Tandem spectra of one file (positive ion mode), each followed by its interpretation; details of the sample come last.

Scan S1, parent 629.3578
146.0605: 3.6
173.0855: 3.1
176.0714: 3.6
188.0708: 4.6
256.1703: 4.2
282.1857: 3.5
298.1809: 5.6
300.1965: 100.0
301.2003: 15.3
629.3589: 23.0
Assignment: Candidate ion formulas, none certain: C33H49N4O8+ (score 0.22, explains 93%). Retention 1053 s.

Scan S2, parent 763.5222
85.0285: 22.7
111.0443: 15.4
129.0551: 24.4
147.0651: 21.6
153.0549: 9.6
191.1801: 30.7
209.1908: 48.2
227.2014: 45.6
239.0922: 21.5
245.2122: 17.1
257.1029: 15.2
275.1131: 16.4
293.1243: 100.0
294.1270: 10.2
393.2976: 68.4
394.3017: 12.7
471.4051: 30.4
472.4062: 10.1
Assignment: [M+H]+ of C40H74O13; a weak lead is CCCCCCCCCCCC(CC(=O)O)OC(=O)CC(CCCCCCCCCCC)OC1OC(C)C(O)C(O)C1OC1OC(C)C(O)C(O)C1O or something close to it. Class: Fatty Acyls. (p = 0.53). Retention 1066 s.
Structure candidates for C40H74O13 [M+H]+, most likely first: 0.53 CCCCCCCCCCCC(CC(=O)O)OC(=O)CC(CCCCCCCCCCC)OC1OC(C)C(O)C(O)C1OC1OC(C)C(O)C(O)C1O | 0.47 not listed
Assigned peaks: 85.0285 = C4H5O2+ | 111.0443 = C6H7O2+ | 129.0551 = C6H9O3+ | 147.0651 = C6H11O4+ | 153.0549 = C8H9O3+ | 191.1801 = C14H23+ | 209.1908 = C14H25O+ | 227.2014 = C14H27O2+ | 239.0922 = C12H15O5+ | 245.2122 = C14H29O3+ | 257.1029 = C12H17O6+ | 275.1131 = C12H19O7+ | 293.1243 = C12H21O8+ | 471.4051 = C28H55O5+

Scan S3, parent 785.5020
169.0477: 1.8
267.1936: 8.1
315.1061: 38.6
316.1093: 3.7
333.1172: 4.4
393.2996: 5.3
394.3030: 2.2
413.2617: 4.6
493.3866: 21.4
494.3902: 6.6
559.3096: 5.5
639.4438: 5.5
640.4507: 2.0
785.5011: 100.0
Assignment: Likely CCCCCCCCCCCC(CC(=O)O)OC(=O)CC(CCCCCCCCCCC)OC1OC(C)C(O)C(O)C1OC1OC(C)C(O)C(O)C1O or a close isomer (C40H74O13, [M+Na]+). Class: Fatty Acyls. (p = 0.72). Retention 1077 s.
Structure candidates for C40H74O13 [M+Na]+, most likely first: 0.72 CCCCCCCCCCCC(CC(=O)O)OC(=O)CC(CCCCCCCCCCC)OC1OC(C)C(O)C(O)C1OC1OC(C)C(O)C(O)C1O | 0.28 not listed
Assigned peaks: 169.0477 = C6H10NaO4+ | 267.1936 = C14H28NaO3+ | 315.1061 = C12H20NaO8+ | 333.1172 = C12H22NaO9+ | 493.3866 = C28H54NaO5+ | 559.3096 = C26H48NaO11+ | 639.4438 = C34H64NaO9+ (C6H10O4 lost) | 785.5011 = C40H74NaO13+ (precursor)

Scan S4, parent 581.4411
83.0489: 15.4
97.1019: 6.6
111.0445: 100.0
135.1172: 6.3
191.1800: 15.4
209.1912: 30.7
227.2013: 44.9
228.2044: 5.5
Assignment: Fragments with one fitting formula: 135.1172 C10H15+, 111.0445 C6H7O2+, 97.1019 C7H13+. Candidate ion formulas, none certain: C32H62NaO7+ (score 0.49, explains 94%). Retention 1057 s.

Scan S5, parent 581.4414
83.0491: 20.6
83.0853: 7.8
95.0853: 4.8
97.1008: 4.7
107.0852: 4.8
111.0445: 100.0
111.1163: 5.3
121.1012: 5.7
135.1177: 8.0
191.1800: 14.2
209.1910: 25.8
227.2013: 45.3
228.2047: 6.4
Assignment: Fragments with one fitting formula: 135.1177 C10H15+, 121.1012 C9H13+, 111.0445 C6H7O2+, 83.0853 C6H11+, 83.0491 C5H7O+. Candidate ion formulas, none certain: C32H62NaO7+ (score 0.45, explains 90%). Retention 1058 s.

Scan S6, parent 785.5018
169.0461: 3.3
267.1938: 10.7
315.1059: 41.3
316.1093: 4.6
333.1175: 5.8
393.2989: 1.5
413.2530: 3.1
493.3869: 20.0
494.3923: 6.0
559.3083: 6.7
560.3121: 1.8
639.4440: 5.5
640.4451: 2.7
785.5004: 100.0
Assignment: Likely CCCCCCCCCCCC(CC(=O)O)OC(=O)CC(CCCCCCCCCCC)OC1OC(C)C(O)C(O)C1OC1OC(C)C(O)C(O)C1O or a close isomer (C40H74O13, [M+Na]+). Class: Fatty Acyls. (p = 0.72). Retention 1079 s.
Structure candidates for C40H74O13 [M+Na]+, most likely first: 0.72 CCCCCCCCCCCC(CC(=O)O)OC(=O)CC(CCCCCCCCCCC)OC1OC(C)C(O)C(O)C1OC1OC(C)C(O)C(O)C1O | 0.28 not listed
Assigned peaks: 267.1938 = C14H28NaO3+ | 315.1059 = C12H20NaO8+ | 493.3869 = C28H54NaO5+ | 559.3083 = C26H48NaO11+ | 639.4440 = C34H64NaO9+ (C6H10O4 lost) | 785.5004 = C40H74NaO13+ (precursor)

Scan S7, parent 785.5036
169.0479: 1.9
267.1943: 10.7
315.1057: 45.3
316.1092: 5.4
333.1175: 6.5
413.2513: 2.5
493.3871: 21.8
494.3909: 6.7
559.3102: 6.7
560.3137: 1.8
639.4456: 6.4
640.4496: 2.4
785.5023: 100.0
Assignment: Likely CCCCCCCCCCCC(CC(=O)O)OC(=O)CC(CCCCCCCCCCC)OC1OC(C)C(O)C(O)C1OC1OC(C)C(O)C(O)C1O or a close isomer (C40H74O13, [M+Na]+). Class: Fatty Acyls. (p = 0.72). Retention 1092 s.
Structure candidates for C40H74O13 [M+Na]+, most likely first: 0.72 CCCCCCCCCCCC(CC(=O)O)OC(=O)CC(CCCCCCCCCCC)OC1OC(C)C(O)C(O)C1OC1OC(C)C(O)C(O)C1O | 0.28 not listed
Assigned peaks: 169.0479 = C6H10NaO4+ | 267.1943 = C14H28NaO3+ | 315.1057 = C12H20NaO8+ | 413.2513 = C20H38NaO7+ | 493.3871 = C28H54NaO5+ | 559.3102 = C26H48NaO11+ | 639.4456 = C34H64NaO9+ (C6H10O4 lost) | 785.5023 = C40H74NaO13+ (precursor)

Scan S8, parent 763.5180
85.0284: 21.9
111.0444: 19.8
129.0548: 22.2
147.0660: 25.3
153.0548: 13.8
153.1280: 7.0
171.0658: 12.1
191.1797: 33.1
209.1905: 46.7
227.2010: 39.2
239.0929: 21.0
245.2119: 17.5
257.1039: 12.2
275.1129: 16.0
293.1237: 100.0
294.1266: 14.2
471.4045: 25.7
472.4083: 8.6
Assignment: Fragments with one fitting formula: 171.0658 C8H11O4+, 153.1280 C10H17O+, 153.0548 C8H9O3+, 129.0548 C6H9O3+, 111.0444 C6H7O2+, 85.0284 C4H5O2+. Retention 1080 s.

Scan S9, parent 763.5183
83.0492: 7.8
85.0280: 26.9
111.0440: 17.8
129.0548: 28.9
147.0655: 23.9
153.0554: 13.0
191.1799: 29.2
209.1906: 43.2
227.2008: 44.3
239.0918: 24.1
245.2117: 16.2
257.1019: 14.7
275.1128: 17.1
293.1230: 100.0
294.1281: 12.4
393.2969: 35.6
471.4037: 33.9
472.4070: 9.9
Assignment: Fragments with one fitting formula: 153.0554 C8H9O3+, 147.0655 C6H11O4+, 129.0548 C6H9O3+, 85.0280 C4H5O2+, 83.0492 C5H7O+. Retention 1065 s.

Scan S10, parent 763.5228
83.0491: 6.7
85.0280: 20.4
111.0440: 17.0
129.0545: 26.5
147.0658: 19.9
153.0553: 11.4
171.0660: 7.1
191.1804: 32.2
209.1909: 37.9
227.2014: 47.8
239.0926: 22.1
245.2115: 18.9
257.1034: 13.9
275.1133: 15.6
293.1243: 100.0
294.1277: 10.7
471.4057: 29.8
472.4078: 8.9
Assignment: [M+H]+ of C40H74O13; a weak lead is CCCCCCCCCCCC(CC(=O)O)OC(=O)CC(CCCCCCCCCCC)OC1OC(C)C(O)C(O)C1OC1OC(C)C(O)C(O)C1O or something close to it. Class: Fatty Acyls. (p = 0.55). Retention 1082 s.
Structure candidates for C40H74O13 [M+H]+, most likely first: 0.55 CCCCCCCCCCCC(CC(=O)O)OC(=O)CC(CCCCCCCCCCC)OC1OC(C)C(O)C(O)C1OC1OC(C)C(O)C(O)C1O | 0.45 not listed
Assigned peaks: 83.0491 = C5H7O+ | 85.0280 = C4H5O2+ | 111.0440 = C6H7O2+ | 129.0545 = C6H9O3+ | 147.0658 = C6H11O4+ | 153.0553 = C8H9O3+ | 171.0660 = C8H11O4+ | 191.1804 = C14H23+ | 209.1909 = C14H25O+ | 227.2014 = C14H27O2+ | 239.0926 = C12H15O5+ | 245.2115 = C14H29O3+ | 257.1034 = C12H17O6+ | 275.1133 = C12H19O7+ | 293.1243 = C12H21O8+ | 471.4057 = C28H55O5+

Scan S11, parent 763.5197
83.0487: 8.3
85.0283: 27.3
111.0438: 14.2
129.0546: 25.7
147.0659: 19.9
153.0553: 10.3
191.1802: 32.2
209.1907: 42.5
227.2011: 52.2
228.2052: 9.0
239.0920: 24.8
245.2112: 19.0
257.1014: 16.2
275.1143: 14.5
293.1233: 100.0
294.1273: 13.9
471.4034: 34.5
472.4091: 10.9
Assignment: [M+H]+ of C40H74O13; a weak lead is CCCCCCCCCCCC(CC(=O)O)OC(=O)CC(CCCCCCCCCCC)OC1OC(C)C(O)C(O)C1OC1OC(C)C(O)C(O)C1O or something close to it. Class: Fatty Acyls. (p = 0.55). Retention 1063 s.
Structure candidates for C40H74O13 [M+H]+, most likely first: 0.55 CCCCCCCCCCCC(CC(=O)O)OC(=O)CC(CCCCCCCCCCC)OC1OC(C)C(O)C(O)C1OC1OC(C)C(O)C(O)C1O | 0.45 not listed
Assigned peaks: 83.0487 = C5H7O+ | 85.0283 = C4H5O2+ | 111.0438 = C6H7O2+ | 129.0546 = C6H9O3+ | 147.0659 = C6H11O4+ | 153.0553 = C8H9O3+ | 191.1802 = C14H23+ | 209.1907 = C14H25O+ | 227.2011 = C14H27O2+ | 239.0920 = C12H15O5+ | 245.2112 = C14H29O3+ | 275.1143 = C12H19O7+ | 293.1233 = C12H21O8+

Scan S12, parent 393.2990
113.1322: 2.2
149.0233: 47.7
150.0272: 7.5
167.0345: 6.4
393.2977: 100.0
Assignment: Ion C22H42NaO4+, likely [M+Na]+ of C22H42O4; structure open. Retention 1067 s.

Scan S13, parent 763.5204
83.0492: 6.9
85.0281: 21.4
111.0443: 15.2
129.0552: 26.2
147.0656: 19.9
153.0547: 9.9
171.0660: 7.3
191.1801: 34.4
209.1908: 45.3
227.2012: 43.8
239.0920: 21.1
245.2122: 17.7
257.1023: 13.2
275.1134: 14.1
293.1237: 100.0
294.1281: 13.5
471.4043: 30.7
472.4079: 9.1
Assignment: [M+H]+ of C40H74O13; a weak lead is CCCCCCCCCCCC(CC(=O)O)OC(=O)CC(CCCCCCCCCCC)OC1OC(C)C(O)C(O)C1OC1OC(C)C(O)C(O)C1O or something close to it. Class: Fatty Acyls. (p = 0.55). Retention 1051 s.
Structure candidates for C40H74O13 [M+H]+, most likely first: 0.55 CCCCCCCCCCCC(CC(=O)O)OC(=O)CC(CCCCCCCCCCC)OC1OC(C)C(O)C(O)C1OC1OC(C)C(O)C(O)C1O | 0.45 not listed
Assigned peaks: 83.0492 = C5H7O+ | 85.0281 = C4H5O2+ | 111.0443 = C6H7O2+ | 129.0552 = C6H9O3+ | 147.0656 = C6H11O4+ | 153.0547 = C8H9O3+ | 171.0660 = C8H11O4+ | 191.1801 = C14H23+ | 209.1908 = C14H25O+ | 227.2012 = C14H27O2+ | 239.0920 = C12H15O5+ | 245.2122 = C14H29O3+ | 257.1023 = C12H17O6+ | 275.1134 = C12H19O7+ | 293.1237 = C12H21O8+ | 471.4043 = C28H55O5+

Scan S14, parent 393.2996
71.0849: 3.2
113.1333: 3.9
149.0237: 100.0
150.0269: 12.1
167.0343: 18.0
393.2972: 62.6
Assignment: Ion C22H42NaO4+, likely [M+Na]+ of C22H42O4; structure open. Retention 1070 s.

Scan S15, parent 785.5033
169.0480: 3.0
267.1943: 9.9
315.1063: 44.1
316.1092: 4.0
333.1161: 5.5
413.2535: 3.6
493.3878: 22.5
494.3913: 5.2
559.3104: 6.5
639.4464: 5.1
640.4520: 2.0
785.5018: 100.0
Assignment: Likely CCCCCCCCCCCC(CC(=O)O)OC(=O)CC(CCCCCCCCCCC)OC1OC(C)C(O)C(O)C1OC1OC(C)C(O)C(O)C1O or a close isomer (C40H74O13, [M+Na]+). Class: Fatty Acyls. (p = 0.72). Retention 1093 s.
Structure candidates for C40H74O13 [M+Na]+, most likely first: 0.72 CCCCCCCCCCCC(CC(=O)O)OC(=O)CC(CCCCCCCCCCC)OC1OC(C)C(O)C(O)C1OC1OC(C)C(O)C(O)C1O | 0.28 not listed
Assigned peaks: 169.0480 = C6H10NaO4+ | 267.1943 = C14H28NaO3+ | 315.1063 = C12H20NaO8+ | 333.1161 = C12H22NaO9+ | 639.4464 = C34H64NaO9+ (C6H10O4 lost) | 785.5018 = C40H74NaO13+ (precursor)

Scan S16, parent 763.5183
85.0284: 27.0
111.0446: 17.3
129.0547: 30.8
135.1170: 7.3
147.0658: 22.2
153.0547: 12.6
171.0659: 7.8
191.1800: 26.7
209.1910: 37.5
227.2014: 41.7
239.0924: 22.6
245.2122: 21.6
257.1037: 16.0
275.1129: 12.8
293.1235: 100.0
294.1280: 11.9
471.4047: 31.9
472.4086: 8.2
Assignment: Fragments with one fitting formula: 153.0547 C8H9O3+, 147.0658 C6H11O4+, 135.1170 C10H15+, 129.0547 C6H9O3+, 111.0446 C6H7O2+, 85.0284 C4H5O2+. Retention 1081 s.

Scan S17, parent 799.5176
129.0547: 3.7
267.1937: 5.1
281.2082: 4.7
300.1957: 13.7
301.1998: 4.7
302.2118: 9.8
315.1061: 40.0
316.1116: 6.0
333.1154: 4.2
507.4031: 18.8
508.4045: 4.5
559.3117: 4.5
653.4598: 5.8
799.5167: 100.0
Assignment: Ion C41H76NaO13+, likely [M+Na]+ of C41H76O13; structure open. (p = 0.78). Retention 1080 s.
Assigned peaks: 129.0547 = C6H9O3+ | 267.1937 = C14H28NaO3+ | 315.1061 = C12H20NaO8+ | 333.1154 = C12H22NaO9+ | 507.4031 = C29H56NaO5+ | 653.4598 = C35H66NaO9+ (C6H10O4 lost) | 799.5167 = C41H76NaO13+ (precursor)

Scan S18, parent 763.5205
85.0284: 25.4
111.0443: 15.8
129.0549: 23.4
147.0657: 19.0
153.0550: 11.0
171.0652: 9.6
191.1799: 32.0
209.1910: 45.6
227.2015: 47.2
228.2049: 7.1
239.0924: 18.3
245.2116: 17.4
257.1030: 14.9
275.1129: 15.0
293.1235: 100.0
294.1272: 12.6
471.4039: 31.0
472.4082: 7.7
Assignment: [M+H]+ of C40H74O13; a weak lead is CCCCCCCCCCCC(CC(=O)O)OC(=O)CC(CCCCCCCCCCC)OC1OC(C)C(O)C(O)C1OC1OC(C)C(O)C(O)C1O or something close to it. Class: Fatty Acyls. (p = 0.55). Retention 1050 s.
Structure candidates for C40H74O13 [M+H]+, most likely first: 0.55 CCCCCCCCCCCC(CC(=O)O)OC(=O)CC(CCCCCCCCCCC)OC1OC(C)C(O)C(O)C1OC1OC(C)C(O)C(O)C1O | 0.45 not listed
Assigned peaks: 85.0284 = C4H5O2+ | 111.0443 = C6H7O2+ | 129.0549 = C6H9O3+ | 147.0657 = C6H11O4+ | 153.0550 = C8H9O3+ | 171.0652 = C8H11O4+ | 191.1799 = C14H23+ | 209.1910 = C14H25O+ | 227.2015 = C14H27O2+ | 239.0924 = C12H15O5+ | 245.2116 = C14H29O3+ | 257.1030 = C12H17O6+ | 275.1129 = C12H19O7+ | 293.1235 = C12H21O8+ | 471.4039 = C28H55O5+

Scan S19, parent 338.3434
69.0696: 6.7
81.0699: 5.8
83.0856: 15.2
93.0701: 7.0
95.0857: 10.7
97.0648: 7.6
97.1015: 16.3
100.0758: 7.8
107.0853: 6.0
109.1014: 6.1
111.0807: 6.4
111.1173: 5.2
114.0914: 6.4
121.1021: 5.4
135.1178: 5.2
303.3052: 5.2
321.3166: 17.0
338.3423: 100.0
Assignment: Ion C22H44NO+, likely [M+H]+ of C22H43NO; structure open. Class: Fatty Acyls. (p = 0.96). Retention 1076 s.
Assigned peaks: 69.0696 = C5H9+ | 81.0699 = C6H9+ | 83.0856 = C6H11+ | 93.0701 = C7H9+ | 95.0857 = C7H11+ | 97.0648 = C6H9O+ | 97.1015 = C7H13+ | 100.0758 = C5H10NO+ | 107.0853 = C8H11+ | 109.1014 = C8H13+ | 111.0807 = C7H11O+ | 111.1173 = C8H15+ | 114.0914 = C6H12NO+ | 121.1021 = C9H13+ | 135.1178 = C10H15+ | 303.3052 = C22H39+ (H2O + NH3 lost) | 321.3166 = C22H41O+ (NH3 lost) | 338.3423 = C22H44NO+ (precursor)

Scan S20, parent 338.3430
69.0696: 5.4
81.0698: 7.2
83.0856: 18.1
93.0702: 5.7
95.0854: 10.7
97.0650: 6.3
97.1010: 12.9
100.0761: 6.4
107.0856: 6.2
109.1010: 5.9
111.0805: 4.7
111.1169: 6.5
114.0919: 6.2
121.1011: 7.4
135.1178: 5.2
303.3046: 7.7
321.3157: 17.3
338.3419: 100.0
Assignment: Ion C22H44NO+, likely [M+H]+ of C22H43NO; structure open. Class: Fatty Acyls. (p = 0.96). Retention 1062 s.
Assigned peaks: 69.0696 = C5H9+ | 81.0698 = C6H9+ | 83.0856 = C6H11+ | 93.0702 = C7H9+ | 95.0854 = C7H11+ | 97.0650 = C6H9O+ | 97.1010 = C7H13+ | 100.0761 = C5H10NO+ | 107.0856 = C8H11+ | 109.1010 = C8H13+ | 111.0805 = C7H11O+ | 111.1169 = C8H15+ | 114.0919 = C6H12NO+ | 121.1011 = C9H13+ | 135.1178 = C10H15+ | 303.3046 = C22H39+ (H2O + NH3 lost) | 321.3157 = C22H41O+ (NH3 lost) | 338.3419 = C22H44NO+ (precursor)

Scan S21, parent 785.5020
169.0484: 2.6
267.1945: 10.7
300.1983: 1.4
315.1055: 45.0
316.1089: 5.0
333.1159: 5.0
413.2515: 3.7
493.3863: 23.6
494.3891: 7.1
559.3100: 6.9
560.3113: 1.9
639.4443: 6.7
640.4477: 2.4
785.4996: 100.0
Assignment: Likely CCCCCCCCCCCC(CC(=O)O)OC(=O)CC(CCCCCCCCCCC)OC1OC(C)C(O)C(O)C1OC1OC(C)C(O)C(O)C1O or a close isomer (C40H74O13, [M+Na]+). Class: Fatty Acyls. (p = 0.72). Retention 1063 s.
Structure candidates for C40H74O13 [M+Na]+, most likely first: 0.72 CCCCCCCCCCCC(CC(=O)O)OC(=O)CC(CCCCCCCCCCC)OC1OC(C)C(O)C(O)C1OC1OC(C)C(O)C(O)C1O | 0.28 not listed
Assigned peaks: 169.0484 = C6H10NaO4+ | 267.1945 = C14H28NaO3+ | 315.1055 = C12H20NaO8+ | 333.1159 = C12H22NaO9+ | 413.2515 = C20H38NaO7+ | 493.3863 = C28H54NaO5+ | 559.3100 = C26H48NaO11+ | 639.4443 = C34H64NaO9+ (C6H10O4 lost) | 785.4996 = C40H74NaO13+ (precursor)

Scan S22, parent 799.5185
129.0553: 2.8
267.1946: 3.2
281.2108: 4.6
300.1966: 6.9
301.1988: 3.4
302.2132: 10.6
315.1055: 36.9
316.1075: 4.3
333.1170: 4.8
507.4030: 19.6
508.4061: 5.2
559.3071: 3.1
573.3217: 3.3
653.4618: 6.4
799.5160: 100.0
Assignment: Ion C41H76NaO13+, likely [M+Na]+ of C41H76O13; structure open. (p = 0.79). Retention 1078 s.
Assigned peaks: 129.0553 = C6H9O3+ | 267.1946 = C14H28NaO3+ | 281.2108 = C17H29O3+ | 315.1055 = C12H20NaO8+ | 333.1170 = C12H22NaO9+ | 507.4030 = C29H56NaO5+ | 653.4618 = C35H66NaO9+ (C6H10O4 lost) | 799.5160 = C41H76NaO13+ (precursor)

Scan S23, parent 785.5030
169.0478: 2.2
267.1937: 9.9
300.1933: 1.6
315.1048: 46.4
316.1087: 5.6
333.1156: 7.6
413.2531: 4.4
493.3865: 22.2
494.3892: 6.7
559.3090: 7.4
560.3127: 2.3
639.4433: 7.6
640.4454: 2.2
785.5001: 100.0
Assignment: Likely CCCCCCCCCCCC(CC(=O)O)OC(=O)CC(CCCCCCCCCCC)OC1OC(C)C(O)C(O)C1OC1OC(C)C(O)C(O)C1O or a close isomer (C40H74O13, [M+Na]+). Class: Fatty Acyls. (p = 0.72). Retention 1061 s.
Structure candidates for C40H74O13 [M+Na]+, most likely first: 0.72 CCCCCCCCCCCC(CC(=O)O)OC(=O)CC(CCCCCCCCCCC)OC1OC(C)C(O)C(O)C1OC1OC(C)C(O)C(O)C1O | 0.28 not listed
Assigned peaks: 169.0478 = C6H10NaO4+ | 267.1937 = C14H28NaO3+ | 315.1048 = C12H20NaO8+ | 333.1156 = C12H22NaO9+ | 493.3865 = C28H54NaO5+ | 559.3090 = C26H48NaO11+ | 639.4433 = C34H64NaO9+ (C6H10O4 lost) | 785.5001 = C40H74NaO13+ (precursor)

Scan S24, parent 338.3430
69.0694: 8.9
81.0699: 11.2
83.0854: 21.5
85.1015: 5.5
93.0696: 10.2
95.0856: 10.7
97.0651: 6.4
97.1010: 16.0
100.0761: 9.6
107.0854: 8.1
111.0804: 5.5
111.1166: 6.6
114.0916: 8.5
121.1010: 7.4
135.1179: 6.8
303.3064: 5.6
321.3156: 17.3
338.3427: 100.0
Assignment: Ion C22H44NO+, likely [M+H]+ of C22H43NO; structure open. Class: Fatty Acyls. (p = 0.95). Retention 1079 s.
Assigned peaks: 69.0694 = C5H9+ | 81.0699 = C6H9+ | 83.0854 = C6H11+ | 85.1015 = C6H13+ | 93.0696 = C7H9+ | 95.0856 = C7H11+ | 97.0651 = C6H9O+ | 97.1010 = C7H13+ | 100.0761 = C5H10NO+ | 107.0854 = C8H11+ | 111.0804 = C7H11O+ | 111.1166 = C8H15+ | 114.0916 = C6H12NO+ | 121.1010 = C9H13+ | 135.1179 = C10H15+ | 303.3064 = C22H39+ (H2O + NH3 lost) | 321.3156 = C22H41O+ (NH3 lost) | 338.3427 = C22H44NO+ (precursor)

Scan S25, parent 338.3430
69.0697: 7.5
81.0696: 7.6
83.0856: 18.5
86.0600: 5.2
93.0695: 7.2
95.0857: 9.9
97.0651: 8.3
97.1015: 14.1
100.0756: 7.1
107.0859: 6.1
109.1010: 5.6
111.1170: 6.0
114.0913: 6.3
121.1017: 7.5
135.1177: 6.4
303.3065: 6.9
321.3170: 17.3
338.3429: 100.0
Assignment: Ion C22H44NO+, likely [M+H]+ of C22H43NO; structure open. Class: Fatty Acyls. (p = 0.95). Retention 1078 s.
Assigned peaks: 69.0697 = C5H9+ | 81.0696 = C6H9+ | 83.0856 = C6H11+ | 86.0600 = C4H8NO+ | 93.0695 = C7H9+ | 95.0857 = C7H11+ | 97.0651 = C6H9O+ | 97.1015 = C7H13+ | 100.0756 = C5H10NO+ | 107.0859 = C8H11+ | 109.1010 = C8H13+ | 111.1170 = C8H15+ | 114.0913 = C6H12NO+ | 121.1017 = C9H13+ | 135.1177 = C10H15+ | 303.3065 = C22H39+ (H2O + NH3 lost) | 321.3170 = C22H41O+ (NH3 lost) | 338.3429 = C22H44NO+ (precursor)

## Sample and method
Source: Burkholderia thailandensis
MS platform: impact II
Extract: ethyl acetate (100%)
Material: bacterial culture extract
Tags: microbeMAAST, Burkholderia, Virbrio
MassIVE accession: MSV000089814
